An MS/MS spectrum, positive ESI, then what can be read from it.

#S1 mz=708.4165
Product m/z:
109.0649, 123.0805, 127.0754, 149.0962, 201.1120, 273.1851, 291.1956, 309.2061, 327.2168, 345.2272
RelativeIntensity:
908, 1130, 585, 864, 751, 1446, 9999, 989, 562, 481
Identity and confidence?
Formula candidates: C34H62NO14+, score 0.70. The first would be C34H58O14 as [M+NH4]+. Under C34H62NO14+: fragment formulas: 345.2272 C18H33O6+, 327.2168 C18H31O5+, 309.2061 C18H29O4+, 291.1956 C18H27O3+, 273.1851 C18H25O2+, 201.1120 C10H17O4+, 149.0962 C10H13O+, 127.0754 C7H11O2+, 123.0805 C8H11O+, 109.0649 C7H9O+. RT 501 s.

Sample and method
Source given for the study: environmental samples
Acquired on: Q Exactive
Study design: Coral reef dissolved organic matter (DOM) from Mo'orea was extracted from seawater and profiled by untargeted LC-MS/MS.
Material: seawater DOM (PPL extract)
Setting: coral reef, Mo'orea
Method: Q Exactive LC-MS/MS, PPL extract
Data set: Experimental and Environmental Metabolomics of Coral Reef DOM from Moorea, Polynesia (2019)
